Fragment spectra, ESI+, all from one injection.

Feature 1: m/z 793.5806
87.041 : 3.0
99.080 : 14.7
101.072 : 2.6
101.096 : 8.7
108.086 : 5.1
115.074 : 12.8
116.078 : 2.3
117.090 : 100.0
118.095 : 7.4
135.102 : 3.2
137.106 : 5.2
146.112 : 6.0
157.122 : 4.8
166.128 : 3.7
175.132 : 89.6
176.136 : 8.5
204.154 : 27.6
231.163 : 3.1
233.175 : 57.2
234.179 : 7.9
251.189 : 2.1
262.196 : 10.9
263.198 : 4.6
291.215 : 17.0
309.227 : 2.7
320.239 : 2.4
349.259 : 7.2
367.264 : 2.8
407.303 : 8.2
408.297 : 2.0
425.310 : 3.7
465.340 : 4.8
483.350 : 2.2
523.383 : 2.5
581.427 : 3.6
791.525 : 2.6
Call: Fragments with one fitting formula: 137.106 C8H13N2+, 101.096 C6H13O+. It comes off at 524 s.

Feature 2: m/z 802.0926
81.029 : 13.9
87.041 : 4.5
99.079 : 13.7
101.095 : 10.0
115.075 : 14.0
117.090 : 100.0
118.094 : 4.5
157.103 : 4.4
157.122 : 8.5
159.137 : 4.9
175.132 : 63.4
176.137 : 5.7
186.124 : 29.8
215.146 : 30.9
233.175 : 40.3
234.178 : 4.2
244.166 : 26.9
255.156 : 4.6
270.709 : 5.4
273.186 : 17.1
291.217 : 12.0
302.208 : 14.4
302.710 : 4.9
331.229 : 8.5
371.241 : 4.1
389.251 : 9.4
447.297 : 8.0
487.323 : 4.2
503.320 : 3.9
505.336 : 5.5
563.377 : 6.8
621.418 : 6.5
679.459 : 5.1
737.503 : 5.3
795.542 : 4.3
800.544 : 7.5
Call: Fragments with one fitting formula: 157.122 C9H17O2+, 115.075 C6H11O2+. It comes off at 525 s.

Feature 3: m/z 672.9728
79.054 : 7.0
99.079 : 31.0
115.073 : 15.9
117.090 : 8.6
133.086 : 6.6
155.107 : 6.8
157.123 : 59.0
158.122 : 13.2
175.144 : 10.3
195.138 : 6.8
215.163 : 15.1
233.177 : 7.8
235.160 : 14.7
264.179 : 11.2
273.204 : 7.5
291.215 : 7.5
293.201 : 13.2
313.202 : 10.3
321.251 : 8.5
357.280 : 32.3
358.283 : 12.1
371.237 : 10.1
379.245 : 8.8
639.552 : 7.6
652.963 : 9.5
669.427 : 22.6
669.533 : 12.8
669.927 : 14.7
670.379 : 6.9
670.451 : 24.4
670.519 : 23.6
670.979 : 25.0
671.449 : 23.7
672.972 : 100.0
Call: Losses from the precursor: HF to 652.963. Fragments with one fitting formula: 133.086 C6H13O3+, 79.054 C6H7+. It comes off at 526 s.

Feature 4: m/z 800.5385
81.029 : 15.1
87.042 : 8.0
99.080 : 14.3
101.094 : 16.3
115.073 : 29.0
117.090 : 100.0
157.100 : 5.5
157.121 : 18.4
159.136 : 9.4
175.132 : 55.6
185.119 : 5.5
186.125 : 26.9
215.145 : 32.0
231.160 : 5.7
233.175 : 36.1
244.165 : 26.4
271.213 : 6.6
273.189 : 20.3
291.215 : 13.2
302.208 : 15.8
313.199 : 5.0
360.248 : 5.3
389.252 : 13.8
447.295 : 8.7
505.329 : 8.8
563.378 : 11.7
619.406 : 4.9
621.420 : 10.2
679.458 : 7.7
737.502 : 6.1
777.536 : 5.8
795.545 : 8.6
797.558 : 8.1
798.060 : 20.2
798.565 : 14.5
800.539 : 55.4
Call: Tentative composition C43H79NO10P+. This scan alone may not settle the call. It comes off at 527 s.
Peaks:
99.080 C6H11O+
117.090 C6H13O2+
157.100 C12H13+
157.121 C9H17O2+
159.136 C9H19O2+
175.132 C9H19O3+
233.175 C15H23NO+•
291.215 C15H31O5+
302.208 C19H28NO2+
313.199 C17H29O5+
389.252 C20H37O7+
800.539 C43H79NO10P+ precursor

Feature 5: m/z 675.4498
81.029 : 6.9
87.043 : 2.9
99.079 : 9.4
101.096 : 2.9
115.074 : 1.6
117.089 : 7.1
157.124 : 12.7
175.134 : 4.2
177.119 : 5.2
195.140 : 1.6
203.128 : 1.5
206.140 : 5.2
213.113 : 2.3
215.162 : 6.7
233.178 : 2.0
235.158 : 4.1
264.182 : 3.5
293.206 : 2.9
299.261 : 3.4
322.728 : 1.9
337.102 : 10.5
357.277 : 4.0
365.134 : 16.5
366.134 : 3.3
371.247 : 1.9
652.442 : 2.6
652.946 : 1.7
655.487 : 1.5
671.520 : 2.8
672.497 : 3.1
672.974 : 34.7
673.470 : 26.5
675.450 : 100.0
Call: Fragments with one fitting formula: 101.096 C6H13O+, 87.043 C4H7O2+. It comes off at 528 s.

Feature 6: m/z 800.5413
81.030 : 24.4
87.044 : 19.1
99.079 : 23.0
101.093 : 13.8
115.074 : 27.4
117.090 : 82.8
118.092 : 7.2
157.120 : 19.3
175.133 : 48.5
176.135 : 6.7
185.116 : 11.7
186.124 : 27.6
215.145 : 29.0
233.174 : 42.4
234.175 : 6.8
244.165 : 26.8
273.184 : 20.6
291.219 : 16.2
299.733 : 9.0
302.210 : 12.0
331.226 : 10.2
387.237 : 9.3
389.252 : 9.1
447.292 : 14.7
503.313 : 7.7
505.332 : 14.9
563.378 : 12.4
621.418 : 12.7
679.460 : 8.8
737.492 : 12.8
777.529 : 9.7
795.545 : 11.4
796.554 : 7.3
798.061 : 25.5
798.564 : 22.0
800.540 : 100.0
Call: Tentative composition C43H79NO10P+. This scan alone may not settle the call. It comes off at 528 s.
Peaks:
87.044 C4H7O2+
115.074 C6H11O2+
117.090 C6H13O2+
185.116 C10H17O3+
233.174 C12H25O4+
273.184 C18H25O2+
291.219 C18H29NO2+•
302.210 C19H28NO2+
331.226 C21H31O3+
387.237 C20H35O7+
389.252 C20H37O7+
737.492 C41H72NO8P+•
800.540 C43H79NO10P+ precursor

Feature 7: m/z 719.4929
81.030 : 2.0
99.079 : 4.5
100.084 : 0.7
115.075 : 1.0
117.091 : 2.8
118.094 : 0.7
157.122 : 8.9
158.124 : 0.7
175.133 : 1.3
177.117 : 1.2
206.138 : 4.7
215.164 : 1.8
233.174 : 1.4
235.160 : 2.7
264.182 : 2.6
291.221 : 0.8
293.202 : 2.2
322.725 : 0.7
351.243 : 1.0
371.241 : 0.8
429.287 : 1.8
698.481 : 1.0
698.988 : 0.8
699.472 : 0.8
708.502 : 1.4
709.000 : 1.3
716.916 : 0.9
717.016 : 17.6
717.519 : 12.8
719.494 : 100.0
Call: Fragments with one fitting formula: 157.122 C9H17O2+, 117.091 C6H13O2+, 115.075 C6H11O2+. It comes off at 533 s.

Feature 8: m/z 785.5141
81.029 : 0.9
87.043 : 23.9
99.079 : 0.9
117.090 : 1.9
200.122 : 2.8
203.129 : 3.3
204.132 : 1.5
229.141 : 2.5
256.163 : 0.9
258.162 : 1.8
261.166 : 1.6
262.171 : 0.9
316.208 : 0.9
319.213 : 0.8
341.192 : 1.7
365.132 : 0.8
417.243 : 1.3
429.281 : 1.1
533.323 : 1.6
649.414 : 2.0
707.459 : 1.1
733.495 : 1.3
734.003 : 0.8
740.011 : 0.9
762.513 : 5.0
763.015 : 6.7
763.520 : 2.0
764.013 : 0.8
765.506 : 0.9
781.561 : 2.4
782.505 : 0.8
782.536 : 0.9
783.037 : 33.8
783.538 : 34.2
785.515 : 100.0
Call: Fragments with one fitting formula: 117.090 C6H13O2+, 87.043 C4H7O2+. It comes off at 533 s.

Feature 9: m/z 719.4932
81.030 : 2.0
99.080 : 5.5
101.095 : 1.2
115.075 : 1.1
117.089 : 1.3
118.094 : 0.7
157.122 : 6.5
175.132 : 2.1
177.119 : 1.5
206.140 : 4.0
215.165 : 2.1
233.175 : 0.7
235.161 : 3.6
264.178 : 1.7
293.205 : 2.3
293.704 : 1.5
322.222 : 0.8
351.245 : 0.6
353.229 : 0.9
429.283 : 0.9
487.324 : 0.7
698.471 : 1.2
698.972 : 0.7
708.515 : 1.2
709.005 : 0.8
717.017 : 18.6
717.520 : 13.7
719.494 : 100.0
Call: Fragments with one fitting formula: 157.122 C9H17O2+, 115.075 C6H11O2+. It comes off at 534 s.

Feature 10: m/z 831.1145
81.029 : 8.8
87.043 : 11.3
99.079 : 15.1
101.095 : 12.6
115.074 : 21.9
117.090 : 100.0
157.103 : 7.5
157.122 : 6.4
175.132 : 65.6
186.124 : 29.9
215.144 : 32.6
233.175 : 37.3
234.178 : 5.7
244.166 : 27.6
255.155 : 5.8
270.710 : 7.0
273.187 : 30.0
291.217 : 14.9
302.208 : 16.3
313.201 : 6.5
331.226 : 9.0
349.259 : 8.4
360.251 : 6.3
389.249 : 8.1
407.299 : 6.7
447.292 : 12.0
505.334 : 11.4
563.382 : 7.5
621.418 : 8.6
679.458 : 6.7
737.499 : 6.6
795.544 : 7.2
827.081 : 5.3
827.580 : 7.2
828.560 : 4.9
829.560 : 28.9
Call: Fragments with one fitting formula: 157.122 C9H17O2+, 87.043 C4H7O2+. It comes off at 537 s.

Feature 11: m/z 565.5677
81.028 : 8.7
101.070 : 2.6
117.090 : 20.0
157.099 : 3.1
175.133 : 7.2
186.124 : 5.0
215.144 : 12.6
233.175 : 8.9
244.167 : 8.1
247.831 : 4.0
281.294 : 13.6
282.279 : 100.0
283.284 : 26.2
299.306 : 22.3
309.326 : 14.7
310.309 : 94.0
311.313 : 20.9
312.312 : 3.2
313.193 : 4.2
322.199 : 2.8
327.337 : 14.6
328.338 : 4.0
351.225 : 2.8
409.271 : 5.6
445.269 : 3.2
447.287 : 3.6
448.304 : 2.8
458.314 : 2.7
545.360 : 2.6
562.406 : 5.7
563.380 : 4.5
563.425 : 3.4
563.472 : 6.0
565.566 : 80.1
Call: Ion formula C36H73N2O2+; adduct and structure open. This scan alone may not settle the call. It comes off at 537 s.

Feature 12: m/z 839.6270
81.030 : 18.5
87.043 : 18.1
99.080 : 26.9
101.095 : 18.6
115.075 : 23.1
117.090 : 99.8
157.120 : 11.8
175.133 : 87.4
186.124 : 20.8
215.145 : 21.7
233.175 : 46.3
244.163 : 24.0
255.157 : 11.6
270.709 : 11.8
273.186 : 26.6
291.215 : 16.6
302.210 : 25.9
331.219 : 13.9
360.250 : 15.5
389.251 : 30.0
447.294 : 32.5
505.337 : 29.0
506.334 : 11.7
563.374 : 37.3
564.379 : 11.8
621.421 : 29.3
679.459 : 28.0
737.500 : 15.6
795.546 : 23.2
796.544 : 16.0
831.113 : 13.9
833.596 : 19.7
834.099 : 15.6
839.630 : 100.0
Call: Fragments with one fitting formula: 115.075 C6H11O2+, 87.043 C4H7O2+. It comes off at 539 s.

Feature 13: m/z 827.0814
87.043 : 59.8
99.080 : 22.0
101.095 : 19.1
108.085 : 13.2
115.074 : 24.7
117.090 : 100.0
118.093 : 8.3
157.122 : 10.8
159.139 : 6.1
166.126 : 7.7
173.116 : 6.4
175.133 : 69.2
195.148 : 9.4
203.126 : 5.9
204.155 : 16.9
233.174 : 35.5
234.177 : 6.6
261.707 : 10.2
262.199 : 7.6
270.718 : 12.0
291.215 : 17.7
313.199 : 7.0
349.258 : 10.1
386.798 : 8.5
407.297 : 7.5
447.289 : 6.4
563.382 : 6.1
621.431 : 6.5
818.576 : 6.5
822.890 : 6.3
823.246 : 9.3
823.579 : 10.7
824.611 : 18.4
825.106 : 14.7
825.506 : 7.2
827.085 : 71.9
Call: Fragments with one fitting formula: 157.122 C9H17O2+, 117.090 C6H13O2+, 99.080 C6H11O+, 87.043 C4H7O2+. It comes off at 540 s.

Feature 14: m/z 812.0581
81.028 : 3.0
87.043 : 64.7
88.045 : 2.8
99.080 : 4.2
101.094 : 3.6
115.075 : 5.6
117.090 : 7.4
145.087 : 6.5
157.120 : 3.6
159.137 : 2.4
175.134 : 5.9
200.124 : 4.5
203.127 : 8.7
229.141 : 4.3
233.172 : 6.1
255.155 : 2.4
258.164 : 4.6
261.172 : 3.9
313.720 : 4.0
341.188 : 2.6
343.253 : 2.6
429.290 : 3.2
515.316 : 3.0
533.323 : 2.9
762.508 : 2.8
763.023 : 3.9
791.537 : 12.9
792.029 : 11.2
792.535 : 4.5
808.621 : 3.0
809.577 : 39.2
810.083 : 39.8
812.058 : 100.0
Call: Fragments with one fitting formula: 117.090 C6H13O2+, 115.075 C6H11O2+, 99.080 C6H11O+. It comes off at 541 s.

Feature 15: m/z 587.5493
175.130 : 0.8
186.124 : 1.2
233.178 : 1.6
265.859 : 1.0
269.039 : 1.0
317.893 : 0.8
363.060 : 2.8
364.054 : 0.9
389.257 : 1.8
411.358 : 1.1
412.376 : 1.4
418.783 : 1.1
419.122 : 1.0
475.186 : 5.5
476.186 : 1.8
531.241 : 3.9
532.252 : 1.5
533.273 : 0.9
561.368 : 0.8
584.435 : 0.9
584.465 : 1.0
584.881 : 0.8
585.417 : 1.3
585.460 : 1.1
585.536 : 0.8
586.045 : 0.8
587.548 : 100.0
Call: Tentative composition C36H72N2NaO2+. This ion alone may not settle the call. It comes off at 541 s.

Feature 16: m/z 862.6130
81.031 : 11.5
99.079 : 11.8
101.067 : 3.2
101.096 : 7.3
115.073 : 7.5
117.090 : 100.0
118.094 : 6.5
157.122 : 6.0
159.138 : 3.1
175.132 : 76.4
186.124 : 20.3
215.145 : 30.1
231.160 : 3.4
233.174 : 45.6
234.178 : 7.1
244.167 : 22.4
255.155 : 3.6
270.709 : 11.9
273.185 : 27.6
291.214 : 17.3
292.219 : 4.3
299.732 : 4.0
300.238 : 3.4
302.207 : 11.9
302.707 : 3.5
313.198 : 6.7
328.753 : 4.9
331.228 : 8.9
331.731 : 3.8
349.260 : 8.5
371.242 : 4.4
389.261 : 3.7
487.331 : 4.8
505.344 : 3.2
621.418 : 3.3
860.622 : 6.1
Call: Fragments with one fitting formula: 157.122 C9H17O2+, 101.096 C6H13O+. It comes off at 543 s.

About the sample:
Source: Homo sapiens
Acquired on: maXis
Study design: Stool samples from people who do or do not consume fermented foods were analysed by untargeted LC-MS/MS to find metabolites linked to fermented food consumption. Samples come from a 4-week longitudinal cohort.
Material: feces
Study: Danone fermentation study
Tags: fecal, fermentation, fermented foods
